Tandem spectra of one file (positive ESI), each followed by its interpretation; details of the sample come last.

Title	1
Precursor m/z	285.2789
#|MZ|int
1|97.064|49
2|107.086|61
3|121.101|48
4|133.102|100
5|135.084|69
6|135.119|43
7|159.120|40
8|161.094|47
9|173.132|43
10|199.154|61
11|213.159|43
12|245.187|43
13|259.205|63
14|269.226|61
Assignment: Ion formula probably C18H37O2+. A better scan would help confirm this. Some main peaks are unassigned, so the spectrum may be mixed. Elutes at 9.2 min.

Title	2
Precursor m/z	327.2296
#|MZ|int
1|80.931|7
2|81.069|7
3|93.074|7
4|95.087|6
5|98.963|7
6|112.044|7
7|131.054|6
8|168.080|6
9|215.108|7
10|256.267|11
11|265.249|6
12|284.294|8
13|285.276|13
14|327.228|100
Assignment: Ion formula probably C20H32NaO2+. Another ion of the same compound would help confirm this. Elutes at 9.4 min.

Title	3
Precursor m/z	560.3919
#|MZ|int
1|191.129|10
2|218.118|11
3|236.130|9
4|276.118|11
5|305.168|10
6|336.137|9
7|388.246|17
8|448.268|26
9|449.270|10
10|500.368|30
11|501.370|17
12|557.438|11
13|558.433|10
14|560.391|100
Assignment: Ion C31H55NNaO6+, likely [M+Na]+ of C31H55NO6; structure open. A better scan would help confirm this. Elutes at 9.4 min.
Fragment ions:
560.391 precursor
500.368 C29H51NNaO4+ (C2H4O2 lost)
448.268 C23H39NNaO6+
388.246 C21H35NNaO4+
276.118 C13H19NNaO4+
236.130 C13H18NO3+
218.118 C13H16NO2+
191.129 C9H19O4+

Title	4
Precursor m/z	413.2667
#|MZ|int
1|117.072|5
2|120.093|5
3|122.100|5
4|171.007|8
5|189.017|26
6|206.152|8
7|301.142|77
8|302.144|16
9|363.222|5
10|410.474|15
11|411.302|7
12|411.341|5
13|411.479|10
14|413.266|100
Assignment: Tentatively Diisooctyl phthalate, CC(C)CCCCCOC(=O)c1ccccc1C(=O)OCCCCCC(C)C or a related isomer (C24H38O4, [M+Na]+). Likely class: Benzene and substituted derivatives. Elutes at 9.4 min.
Fragment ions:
413.266 precursor
301.142 C16H22NaO4+
117.072 C9H9+
Chance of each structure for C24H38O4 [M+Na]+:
Dioctyl Phthalate, CCCCCCCCOC(=O)c1ccccc1C(=O)OCCCCCCCC, p=0.30
Diisooctyl phthalate, CC(C)CCCCCOC(=O)c1ccccc1C(=O)OCCCCCC(C)C, p=0.13
2-O-(2-ethylhexyl) 1-O-octyl benzene-1,2-dicarboxylate, CCCCCCCCOC(=O)c1ccccc1C(=O)OCC(CC)CCCC, p=0.04
CCCCCCC(C)OC(=O)c1ccccc1C(=O)OC(C)CCCCCC, p=0.04
something else, p=0.49

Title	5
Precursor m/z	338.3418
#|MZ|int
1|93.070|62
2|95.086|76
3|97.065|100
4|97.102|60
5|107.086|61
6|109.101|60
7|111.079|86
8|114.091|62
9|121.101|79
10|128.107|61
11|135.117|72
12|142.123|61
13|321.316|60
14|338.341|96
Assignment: Ion C22H44NO+, likely [M+H]+ of C22H43NO; structure open. Likely class: Fatty Acyls. Elutes at 9.5 min.
Fragment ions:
338.341 precursor
321.316 C22H41O+ (NH3 lost)
142.123 C8H16NO+
135.117 C10H15+
128.107 C7H14NO+
121.101 C9H13+
114.091 C6H12NO+
111.079 C7H11O+
109.101 C8H13+
107.086 C8H11+
97.102 C7H13+
97.065 C6H9O+
95.086 C7H11+
93.070 C7H9+

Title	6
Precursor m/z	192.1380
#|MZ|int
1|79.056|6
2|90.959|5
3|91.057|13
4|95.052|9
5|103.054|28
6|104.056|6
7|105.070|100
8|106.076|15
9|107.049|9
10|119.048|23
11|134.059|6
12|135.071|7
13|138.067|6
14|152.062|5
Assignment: Composition C12H18NO+; not identified further. A better scan would help confirm this. Elutes at 9.7 min.
Fragment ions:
134.059 C8H8NO+ (C4H10 lost)
119.048 C8H7O+ (C4H11N lost)
107.049 C7H7O+ (C5H11N lost)
105.070 C8H9+ (C4H9NO lost)
103.054 C8H7+ (C4H11NO lost)

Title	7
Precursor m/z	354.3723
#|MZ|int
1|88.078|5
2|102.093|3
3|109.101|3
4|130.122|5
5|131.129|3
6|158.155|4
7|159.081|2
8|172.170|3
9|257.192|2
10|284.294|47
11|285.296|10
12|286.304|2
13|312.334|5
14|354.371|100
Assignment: [M+H]+ of C23H47NO; probably amylamine-C18:0, CCCCCCCCCCCCCCCCCC(=O)NCCCCC or a near isomer. Elutes at 9.8 min.
Fragment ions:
354.371 precursor
284.294 C18H38NO+ (C5H10 lost)
172.170 C10H22NO+
158.155 C9H20NO+
130.122 C7H16NO+
109.101 C8H13+
102.093 C5H12NO+
Chance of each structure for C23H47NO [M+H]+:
amylamine-C18:0, CCCCCCCCCCCCCCCCCC(=O)NCCCCC, p=0.10
N-(3-methylbutyl)octadecanamide, CCCCCCCCCCCCCCCCCC(=O)NCCC(C)C, p=0.09
N-undecyldodecanamide, CCCCCCCCCCCNC(=O)CCCCCCCCCCC, p=0.06
something else, p=0.75

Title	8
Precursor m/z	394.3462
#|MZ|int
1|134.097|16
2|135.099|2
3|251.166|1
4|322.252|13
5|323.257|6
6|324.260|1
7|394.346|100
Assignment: [M+H]+ of C28H43N, probably DODPA, CC(C)(C)CC(C)(C)c1ccc(Nc2ccc(C(C)(C)CC(C)(C)C)cc2)cc1. Likely class: Benzene and substituted derivatives. Elutes at 10.1 min.
Fragment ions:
394.346 precursor
322.252 C23H32N+ from *C(C)(C)c1ccc(Nc2ccc(C(C)(C)CC(C)(C)C)cc2)cc1
134.097 C9H12N+
Chance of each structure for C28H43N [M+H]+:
DODPA, CC(C)(C)CC(C)(C)c1ccc(Nc2ccc(C(C)(C)CC(C)(C)C)cc2)cc1, p=0.71
CCCCCC(C)(C)c1ccc(Nc2ccc(C(C)(C)CCCCC)cc2)cc1, p=0.12
CCC(C)(C)C(C)(C)c1ccc(Nc2ccc(C(C)(C)C(C)(C)CC)cc2)cc1, p=0.04
something else, p=0.13

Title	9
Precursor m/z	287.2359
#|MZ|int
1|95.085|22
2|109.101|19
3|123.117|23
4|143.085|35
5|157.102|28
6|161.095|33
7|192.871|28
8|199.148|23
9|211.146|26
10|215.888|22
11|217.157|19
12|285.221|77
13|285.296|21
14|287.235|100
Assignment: Ion C20H31O+, likely [M+H]+ of C20H30O; structure open. Elutes at 10.2 min.
Fragment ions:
287.235 precursor
217.157 C15H21O+ (C5H10 lost)
199.148 C15H19+ (C5H12O lost)
161.095 C11H13O+
157.102 C12H13+
143.085 C11H11+
123.117 C9H15+
109.101 C8H13+
95.085 C7H11+
Chance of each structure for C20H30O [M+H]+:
C=C1C(=O)C23CCC4C(C)(C)CCCC4(C)C2CCC1C3, p=0.07
CCc1c(C)ccc2c1C(O)CC1C(C)(C)CCCC21C, p=0.04
C=C1CC23CCC4C(C)(C)CCCC4(C)C2=CC(O)C1C3, p=0.04
something else, p=0.85

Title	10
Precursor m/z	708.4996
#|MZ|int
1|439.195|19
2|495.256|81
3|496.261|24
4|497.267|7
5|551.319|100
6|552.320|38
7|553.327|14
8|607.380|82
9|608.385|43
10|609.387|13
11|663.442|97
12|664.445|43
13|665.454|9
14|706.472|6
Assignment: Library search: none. Formula candidates: C47H66NO4+ (89% of fragment height). Mass differences fit C2H7N to 663.442. Elutes at 11.6 min.

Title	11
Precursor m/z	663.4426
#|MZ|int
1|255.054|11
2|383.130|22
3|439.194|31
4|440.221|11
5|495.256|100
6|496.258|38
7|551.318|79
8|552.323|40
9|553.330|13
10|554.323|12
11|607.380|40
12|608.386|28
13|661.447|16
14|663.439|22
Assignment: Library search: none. Formula candidates: C45H59O4+ (68% of fragment height). Mass differences fit C4H8 to 607.380. Elutes at 11.6 min.

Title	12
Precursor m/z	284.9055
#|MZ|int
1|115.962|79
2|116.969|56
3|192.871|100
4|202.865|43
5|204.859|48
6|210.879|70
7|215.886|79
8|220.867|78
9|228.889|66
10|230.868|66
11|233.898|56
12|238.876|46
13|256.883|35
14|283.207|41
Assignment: Reads as inorganic or metal-containing ion. Elutes at 11.7 min.

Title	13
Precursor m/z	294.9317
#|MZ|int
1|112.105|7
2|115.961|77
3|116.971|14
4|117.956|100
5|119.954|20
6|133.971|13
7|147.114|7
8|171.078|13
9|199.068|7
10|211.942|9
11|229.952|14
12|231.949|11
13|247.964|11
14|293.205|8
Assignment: Reads as inorganic or metal-containing ion. A better scan would help confirm this. Elutes at 12.0 min.

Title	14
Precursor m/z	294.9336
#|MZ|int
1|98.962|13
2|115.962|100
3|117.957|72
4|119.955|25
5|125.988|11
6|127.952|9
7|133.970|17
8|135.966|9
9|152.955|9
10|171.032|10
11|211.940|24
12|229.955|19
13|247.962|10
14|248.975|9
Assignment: Reads as inorganic or metal-containing ion. A better scan would help confirm this. Elutes at 12.1 min.

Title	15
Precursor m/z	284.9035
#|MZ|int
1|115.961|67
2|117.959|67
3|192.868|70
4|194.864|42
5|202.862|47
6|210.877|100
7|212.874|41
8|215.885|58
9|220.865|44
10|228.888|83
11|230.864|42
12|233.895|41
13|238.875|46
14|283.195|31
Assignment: Reads as inorganic or metal-containing ion. Elutes at 12.2 min.

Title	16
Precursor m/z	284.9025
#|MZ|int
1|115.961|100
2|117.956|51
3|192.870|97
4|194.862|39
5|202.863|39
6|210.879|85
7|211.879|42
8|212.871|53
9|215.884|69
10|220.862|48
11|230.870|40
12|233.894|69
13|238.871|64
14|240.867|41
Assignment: Reads as inorganic or metal-containing ion. Elutes at 12.7 min.

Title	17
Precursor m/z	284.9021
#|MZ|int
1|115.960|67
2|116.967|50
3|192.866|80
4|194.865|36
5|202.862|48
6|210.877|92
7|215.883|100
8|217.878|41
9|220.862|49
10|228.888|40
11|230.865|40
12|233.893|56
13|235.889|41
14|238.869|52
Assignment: Reads as inorganic or metal-containing ion. Elutes at 13.3 min.

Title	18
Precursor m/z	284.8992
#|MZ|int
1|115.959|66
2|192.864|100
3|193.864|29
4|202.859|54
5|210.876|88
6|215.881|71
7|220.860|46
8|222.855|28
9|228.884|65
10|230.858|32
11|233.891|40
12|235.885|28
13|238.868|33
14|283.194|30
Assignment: Reads as inorganic or metal-containing ion. Elutes at 13.8 min.

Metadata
Source given for the study: environmental samples
Mass spectrometer: maXis
Study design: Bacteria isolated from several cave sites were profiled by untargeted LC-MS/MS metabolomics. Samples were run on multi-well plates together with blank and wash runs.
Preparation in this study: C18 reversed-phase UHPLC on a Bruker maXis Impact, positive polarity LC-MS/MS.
Material: bacterial isolate
Setting: cave
Title: Cave Bacteria Metabolic Profiling
